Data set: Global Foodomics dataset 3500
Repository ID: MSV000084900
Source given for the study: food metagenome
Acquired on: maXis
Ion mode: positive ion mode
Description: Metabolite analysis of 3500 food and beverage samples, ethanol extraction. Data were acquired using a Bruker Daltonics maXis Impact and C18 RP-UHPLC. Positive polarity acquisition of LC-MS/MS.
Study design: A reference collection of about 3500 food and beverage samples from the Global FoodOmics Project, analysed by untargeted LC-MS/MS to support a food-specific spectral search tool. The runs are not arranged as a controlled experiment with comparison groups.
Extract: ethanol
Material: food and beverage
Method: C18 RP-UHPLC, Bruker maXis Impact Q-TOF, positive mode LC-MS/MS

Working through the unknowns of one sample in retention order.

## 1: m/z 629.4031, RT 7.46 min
149.133 7 C11H17+
184.074 5
415.207 6
489.357 15
490.363 7
499.312 4
569.344 100 C32H50NaO7+ loss of C3H8O
570.352 37 C32H51NaO7+•
571.346 5
629.401 56 precursor
-> Best ion formula, uncertain: C35H58NaO8+.

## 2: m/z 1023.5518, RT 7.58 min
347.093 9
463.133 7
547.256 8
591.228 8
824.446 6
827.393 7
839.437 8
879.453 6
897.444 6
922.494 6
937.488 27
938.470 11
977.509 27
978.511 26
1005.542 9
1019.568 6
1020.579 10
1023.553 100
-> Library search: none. No formula scored well. Precursor loses H2O to 1005.542, C2H6O to 977.509.

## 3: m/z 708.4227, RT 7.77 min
86.096 3
146.982 25 C2H5NaO4P+
184.074 60
185.077 6
465.239 3
503.375 5
525.355 100
526.359 33
527.363 8
649.348 30 C33H55NaO9P+ loss of C3H9N
650.352 12
651.353 5
708.421 24 precursor
-> Best ion formula, uncertain: C36H64NNaO9P+.
Structure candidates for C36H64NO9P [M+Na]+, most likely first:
CCCCCCCCCCCCCCCC(=O)OCC(COP(=O)([O-])OCC[N+](C)(C)C)OC(=O)CCCCCOc1ccccc1 (in silico) 13%
other 87%

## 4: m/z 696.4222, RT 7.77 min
86.096 5 C5H12N+
109.103 4
125.001 4
146.981 21 C2H5NaO4P+
184.073 76
185.077 7
465.233 5
491.379 12
492.374 3
502.329 3
513.356 100
514.358 27
515.364 9
637.345 56
638.351 24
639.352 5
693.453 4
696.427 31 precursor
-> Likely formula C35H64NO9P ([M+Na]+, ion C35H64NNaO9P+).
Structure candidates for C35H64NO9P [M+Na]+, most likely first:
CCCCCCCCCCCCCCCC(=O)OCC(COP(=O)([O-])OCC[N+](C)(C)C)OC(=O)CCCCCCc1ccco1 (in silico) 6%
other 94%

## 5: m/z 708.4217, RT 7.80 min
146.982 18 C2H5NaO4P+
184.073 88
185.076 8
211.132 4
229.143 6 C12H21O4+
299.148 9 C15H23O6+
313.269 9
397.127 9
467.372 10
471.160 6
525.355 100
526.361 50
527.361 6
649.346 64 C33H55NaO9P+ loss of C3H9N
650.349 17
651.346 6
706.468 6
708.422 38 precursor
-> Best ion formula, uncertain: C36H64NNaO9P+.
Structure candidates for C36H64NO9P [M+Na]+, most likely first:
CCCCCCCCCCCCCCCC(=O)OCC(COP(=O)([O-])OCC[N+](C)(C)C)OC(=O)CCCCCOc1ccccc1 (in silico) 13%
other 87%

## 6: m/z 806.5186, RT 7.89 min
146.982 11
184.073 100
185.076 9
277.215 14
306.278 12 C20H36NO+
337.275 18 C21H37O3+
491.374 43 C30H51O5+
492.379 16
531.403 17 C33H55O5+
547.404 11
613.482 33
614.488 20 C39H66O5+•
629.479 9 C39H65O6+
631.498 10
647.490 30 C39H67O7+
648.486 13 C39H69O5P+•
665.499 15 C39H69O8+
666.505 11 C35H73NO8P+
-> Best ion formula, uncertain: C41H77NO12P+.

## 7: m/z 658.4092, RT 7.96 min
97.103 3
109.100 4
135.119 10
153.125 6
181.123 6 C11H17O2+
184.073 34
185.077 3
206.155 4
255.160 8 C14H23O4+
263.234 7
322.143 3
337.277 4
517.389 100 C32H53O5+
518.393 35
519.406 6 C32H55O5+
521.383 9 C31H53O6+
640.401 4
641.403 4
-> Best ion formula, uncertain: C34H61NO9P+. Class: Glycerophospholipids.

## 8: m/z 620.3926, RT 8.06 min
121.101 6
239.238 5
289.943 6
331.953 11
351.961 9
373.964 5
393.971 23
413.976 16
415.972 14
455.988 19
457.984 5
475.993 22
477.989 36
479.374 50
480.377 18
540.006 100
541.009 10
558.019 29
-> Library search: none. No formula scored well. Precursor loses C2H8NO4P to 479.374. Small ions: 121.101 C9H13+.

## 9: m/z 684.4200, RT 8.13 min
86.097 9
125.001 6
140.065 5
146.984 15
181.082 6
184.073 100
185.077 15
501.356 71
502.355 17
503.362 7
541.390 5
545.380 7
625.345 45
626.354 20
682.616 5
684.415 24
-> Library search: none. No formula scored well. Precursor loses C3H9N to 625.345. Small ions: 86.097 C5H12N+.

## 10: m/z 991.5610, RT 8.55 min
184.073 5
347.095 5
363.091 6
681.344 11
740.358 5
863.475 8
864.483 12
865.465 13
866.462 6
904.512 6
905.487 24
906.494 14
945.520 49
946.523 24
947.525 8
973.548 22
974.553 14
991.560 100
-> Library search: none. No formula scored well. Precursor loses H2O to 973.548, C2H6O to 945.520.

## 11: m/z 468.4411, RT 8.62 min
95.086 3
102.091 12 C5H12NO+
311.294 57 C20H39O2+
312.298 15
328.318 18
368.353 100 C23H46NO2+
369.356 22
412.376 4
468.442 57 precursor
-> [M+H]+ of C29H57NO3; a weak lead is CCCCCCCCCCCCCCCCCC(=O)OCCN1C(C)(C)CC(O)CC1(C)C or something close to it. Class: Fatty Acyls.
Structure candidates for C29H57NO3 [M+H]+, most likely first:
CCCCCCCCCCCCCCCCCC(=O)OCCN1C(C)(C)CC(O)CC1(C)C 63%
other 37%

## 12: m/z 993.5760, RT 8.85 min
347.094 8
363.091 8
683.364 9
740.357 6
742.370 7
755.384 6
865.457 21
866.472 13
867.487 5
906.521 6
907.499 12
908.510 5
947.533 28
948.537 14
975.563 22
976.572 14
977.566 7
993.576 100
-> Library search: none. No formula scored well. Precursor loses H2O to 975.563, C2H6O to 947.533.

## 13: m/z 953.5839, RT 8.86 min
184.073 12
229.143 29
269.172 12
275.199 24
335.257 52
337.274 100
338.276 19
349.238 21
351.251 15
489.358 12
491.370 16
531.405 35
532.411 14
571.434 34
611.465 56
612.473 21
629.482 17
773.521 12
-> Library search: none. No formula scored well. Precursor loses C6H12O6 to 773.521.

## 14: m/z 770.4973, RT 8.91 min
95.085 5 C7H11+
121.100 5 C9H13+
146.981 5
180.137 6 C11H18NO+
184.073 100
275.201 5 C18H27O2+
293.212 18 C18H29O3+
337.275 10 C21H37O3+
489.357 7 C30H49O5+
595.472 56
596.476 28
597.482 6
611.468 10 C39H63O5+
612.467 6
629.477 47 C39H65O6+
630.481 21
709.514 8
768.587 5
-> Best ion formula, uncertain: C41H73NO10P+.

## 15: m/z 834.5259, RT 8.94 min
146.982 8 C2H5NaO4P+
184.073 100
185.076 7
563.371 6
651.460 20
652.464 9
687.364 6
688.367 3
746.437 9 C39H66NNaO9P+ loss of C5H12O
747.442 4
775.453 10 C41H69NaO10P+ loss of C3H9N
776.452 4
831.542 4
832.560 3
834.525 13 precursor
-> Best ion formula, uncertain: C44H78NNaO10P+. Class: Glycerophospholipids.

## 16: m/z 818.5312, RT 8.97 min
146.981 7 C2H5NaO4P+
184.073 100
185.076 12
186.078 6
631.566 3
635.465 28
636.468 12
759.455 16 C41H69NaO9P+ loss of C3H9N
759.526 5
760.462 7
818.530 17 precursor
-> Best ion formula, uncertain: C44H78NNaO9P+.

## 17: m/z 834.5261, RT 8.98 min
86.097 8 C5H12N+
146.982 25 C2H5NaO4P+
184.073 100
185.077 6
523.341 8
605.421 8
633.449 8
647.332 6 C33H53NaO9P+
651.460 46
652.464 23
653.469 5
706.407 6 C36H62NNaO9P+
707.448 6
729.409 6
775.454 21 C41H69NaO10P+ loss of C3H9N
776.457 10
788.484 8 C42H72NNaO9P+ loss of C2H6O
834.525 34 precursor
-> Best ion formula, uncertain: C44H78NNaO10P+.

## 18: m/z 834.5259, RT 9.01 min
86.097 8 C5H12N+
146.981 25 C2H5NaO4P+
184.073 100
523.340 9
525.355 9
605.418 11
633.449 9
647.330 10 C33H53NaO9P+
649.347 8 C33H55NaO9P+
651.460 49
652.463 22
706.405 9 C36H62NNaO9P+
708.418 8
729.410 10
775.452 22 C41H69NaO10P+ loss of C3H9N
776.455 10
788.483 15 C42H72NNaO9P+ loss of C2H6O
834.525 40 precursor
-> Best ion formula, uncertain: C44H78NNaO10P+. Class: Glycerophospholipids.

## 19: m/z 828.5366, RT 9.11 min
146.981 5
184.073 100
185.076 6
385.185 4
519.292 7 C22H48O11P+
578.305 9
579.312 4
645.467 4
651.458 4 C34H68O9P+
661.394 3
662.400 8
691.404 4
702.428 4
769.461 10
770.469 5
811.498 10
812.505 5 C43H75NO11P+ loss of CH4
828.534 15 precursor
-> Likely formula C44H78NO11P ([M+H]+, ion C44H79NO11P+). A better scan would help confirm this.
Structure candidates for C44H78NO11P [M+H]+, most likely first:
CCCCCC=CCC1C(=CC2OC2CCCC(=O)OC(COC(=O)CCCCCCCCCCCCCCC)COP(=O)([O-])OCC[N+](C)(C)C)C(=O)CC1O 30%
CCCCCCC=CCCCCCCCC(=O)OCC(COP(=O)([O-])OCC[N+](C)(C)C)OC(=O)CCCC=CCC1C(O)CC(=O)C1C=CC(O)CCCCC 3%
CCCCCCC=CCCCCCCCC(=O)OC(COC(=O)CCCC=CCC1C(O)CC(=O)C1C=CC(O)CCCCC)COP(=O)([O-])OCC[N+](C)(C)C 3%
other 64%

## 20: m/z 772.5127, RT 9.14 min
184.073 57
220.169 13 C14H22NO+
259.206 9 C18H27O+
306.279 7 C20H36NO+
317.248 8 C21H33O2+
318.146 9 C14H25NO5P+
335.257 12 C21H35O3+
337.274 16 C21H37O3+
392.183 14 C17H31NO7P+
531.405 18 C33H55O5+
597.488 100 C39H65O4+
598.491 47
599.494 10
611.466 12
613.482 17
614.485 8
631.492 7 C39H67O6+
654.413 15 C35H61NO8P+
-> Best ion formula, uncertain: C41H75NO10P+. Class: Glycerophospholipids.

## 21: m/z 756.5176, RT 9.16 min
135.117 3
184.073 82
261.221 6 C18H29O+
263.235 4
306.278 4
317.247 8 C21H33O2+
337.273 4 C21H37O3+
531.406 4
597.487 100
598.490 46
599.496 9
613.483 6 C39H65O5+
-> Tentatively the lipid PE 36:4;O (C41H74NO9P, [M+H]+).

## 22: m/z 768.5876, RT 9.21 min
109.101 5 C8H13+
146.982 10 C2H5NaO4P+
180.138 9 C11H18NO+
184.073 51
263.236 5 C18H31O+
278.115 5
317.248 7 C21H33O2+
337.273 12 C21H37O3+
352.153 9
491.373 15
531.405 6
597.488 100 C39H65O4+
598.491 28
613.483 14
614.380 6
709.514 16 C39H75NaO7P+ loss of C3H9N
710.517 7
768.588 15 precursor
-> Tentatively the lipid PE O-37:1 (C42H84NO7P, [M+Na]+).

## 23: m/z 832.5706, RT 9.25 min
86.097 12 C5H12N+
146.982 30
184.073 100
524.383 7
565.387 43 C29H58O8P+
566.389 14
635.465 19
636.471 7
648.376 15
653.475 34 C34H70O9P+
654.480 11
689.380 39
690.383 13
707.450 22 C36H68O11P+
708.451 6
748.453 65
749.457 22
777.468 15
-> Best ion formula, uncertain: C44H83NO11P+.

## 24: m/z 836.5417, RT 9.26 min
86.097 14 C5H12N+
146.982 57 C2H5NaO4P+
184.073 93
565.387 58
566.391 21
583.324 22 C28H51NNaO8P+•
635.465 36
636.468 17
648.375 20 C34H58NaO8P+•
653.475 65
654.479 30
689.378 67
690.382 27
707.448 29
748.453 100 C39H68NNaO9P+ loss of C5H12O
749.456 44
777.466 29 C41H71NaO10P+ loss of C3H9N
836.542 76 precursor
-> Best ion formula, uncertain: C44H80NNaO10P+.

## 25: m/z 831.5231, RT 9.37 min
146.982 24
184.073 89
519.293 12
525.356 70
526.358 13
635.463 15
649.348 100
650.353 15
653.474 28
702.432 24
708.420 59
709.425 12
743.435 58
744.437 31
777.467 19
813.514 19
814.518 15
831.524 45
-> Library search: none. No formula scored well. Precursor loses H2O to 813.514.
